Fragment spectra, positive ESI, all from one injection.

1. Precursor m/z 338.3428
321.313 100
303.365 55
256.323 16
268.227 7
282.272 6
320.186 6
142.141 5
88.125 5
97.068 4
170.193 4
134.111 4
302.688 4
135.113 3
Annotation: Composition C22H44NO+; not identified further. This scan alone may not settle the call. RT 796 s.

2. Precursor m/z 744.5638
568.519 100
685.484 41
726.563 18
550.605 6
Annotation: Best ion formula, uncertain: C41H78NO10+. This scan alone may not settle the call. RT 822 s.

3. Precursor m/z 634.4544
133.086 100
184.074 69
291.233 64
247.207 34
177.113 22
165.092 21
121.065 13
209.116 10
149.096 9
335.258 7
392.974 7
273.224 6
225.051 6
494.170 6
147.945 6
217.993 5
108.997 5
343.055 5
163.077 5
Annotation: Fragments with one fitting formula: 165.092 C10H13O2+, 149.096 C10H13O+, 133.086 C6H13O3+, 121.065 C8H9O+. Possible markers: 133.086 (polyethylene glycol unit). RT 813 s.

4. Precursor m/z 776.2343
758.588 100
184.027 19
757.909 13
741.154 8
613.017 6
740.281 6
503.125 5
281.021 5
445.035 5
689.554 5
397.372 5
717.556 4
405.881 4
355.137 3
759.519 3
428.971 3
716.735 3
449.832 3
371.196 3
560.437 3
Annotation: Likely siloxane background ion. This scan alone may not settle the call. RT 846 s.

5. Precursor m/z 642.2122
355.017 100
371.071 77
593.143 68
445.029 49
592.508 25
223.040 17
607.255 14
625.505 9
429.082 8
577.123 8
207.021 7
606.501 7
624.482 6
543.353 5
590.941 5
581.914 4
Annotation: Likely siloxane background ion. This scan alone may not settle the call. RT 802 s.

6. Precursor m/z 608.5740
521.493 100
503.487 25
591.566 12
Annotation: Formula candidates: C37H74N3O3+ (score 0.19, explains 48%). RT 876 s.

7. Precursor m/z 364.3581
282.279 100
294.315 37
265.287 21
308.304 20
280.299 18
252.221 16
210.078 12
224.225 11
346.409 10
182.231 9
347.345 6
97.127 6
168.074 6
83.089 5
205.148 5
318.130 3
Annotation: C24H46NO+; most likely C24H45NO as [M+H]+. No structure assigned. RT 798 s.

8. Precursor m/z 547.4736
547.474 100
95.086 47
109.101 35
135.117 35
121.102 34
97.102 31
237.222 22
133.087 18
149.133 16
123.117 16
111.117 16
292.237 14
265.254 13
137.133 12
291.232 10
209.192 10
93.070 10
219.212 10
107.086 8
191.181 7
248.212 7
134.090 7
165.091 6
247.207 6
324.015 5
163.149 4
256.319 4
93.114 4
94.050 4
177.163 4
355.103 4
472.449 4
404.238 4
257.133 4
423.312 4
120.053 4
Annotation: Best ion formula, uncertain: C35H63O4+. RT 788 s.

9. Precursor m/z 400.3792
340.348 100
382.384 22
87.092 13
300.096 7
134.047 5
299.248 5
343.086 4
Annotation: Composition C24H50NO3+; not identified further. Much of the strong signal is not assigned to this ion. RT 889 s.

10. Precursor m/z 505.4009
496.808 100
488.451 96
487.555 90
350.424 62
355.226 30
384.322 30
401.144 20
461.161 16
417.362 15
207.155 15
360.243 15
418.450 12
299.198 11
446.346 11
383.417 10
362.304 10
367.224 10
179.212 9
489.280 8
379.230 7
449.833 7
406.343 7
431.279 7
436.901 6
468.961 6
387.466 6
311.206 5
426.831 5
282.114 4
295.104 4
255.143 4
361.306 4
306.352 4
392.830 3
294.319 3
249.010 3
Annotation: Best ion formula, uncertain: C30H53N2O4+. This scan alone may not settle the call. Much of the strong signal is not assigned to this ion. RT 897 s.

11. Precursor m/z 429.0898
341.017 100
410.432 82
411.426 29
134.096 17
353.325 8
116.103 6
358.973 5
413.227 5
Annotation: Likely siloxane background ion. This scan alone may not settle the call. RT 844 s.

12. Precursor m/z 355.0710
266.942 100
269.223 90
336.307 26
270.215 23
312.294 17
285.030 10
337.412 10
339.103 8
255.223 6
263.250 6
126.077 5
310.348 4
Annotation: Likely siloxane background ion. This scan alone may not settle the call. RT 842 s.

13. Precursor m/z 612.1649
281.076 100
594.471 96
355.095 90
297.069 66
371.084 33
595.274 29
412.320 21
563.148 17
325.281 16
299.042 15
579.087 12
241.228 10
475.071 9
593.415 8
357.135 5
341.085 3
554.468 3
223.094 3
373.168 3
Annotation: Likely siloxane background ion. This scan alone may not settle the call. RT 856 s.

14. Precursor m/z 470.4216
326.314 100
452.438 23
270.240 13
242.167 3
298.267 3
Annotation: Best ion formula, uncertain: C28H56NO4+. Much of the strong signal is not assigned to this ion. RT 782 s.

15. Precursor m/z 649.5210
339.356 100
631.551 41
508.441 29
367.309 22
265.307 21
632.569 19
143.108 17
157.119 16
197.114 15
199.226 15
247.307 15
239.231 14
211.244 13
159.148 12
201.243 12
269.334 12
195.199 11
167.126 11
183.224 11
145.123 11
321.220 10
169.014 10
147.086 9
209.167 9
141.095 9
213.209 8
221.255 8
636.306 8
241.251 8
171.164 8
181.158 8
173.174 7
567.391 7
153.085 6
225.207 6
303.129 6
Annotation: Best ion formula, uncertain: C43H69O4+. This scan alone may not settle the call. Much of the strong signal is not assigned to this ion. RT 894 s.

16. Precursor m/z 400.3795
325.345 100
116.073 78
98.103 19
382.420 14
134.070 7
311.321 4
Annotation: Composition C24H50NO3+; not identified further. Much of the strong signal is not assigned to this ion. RT 815 s.

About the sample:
Species: Homo sapiens
Acquired on: LTQ Orbitrap Velos
Material: cells
Treatment: GFP plasmid
Time: 48 h
Strain: HEK293T
Project: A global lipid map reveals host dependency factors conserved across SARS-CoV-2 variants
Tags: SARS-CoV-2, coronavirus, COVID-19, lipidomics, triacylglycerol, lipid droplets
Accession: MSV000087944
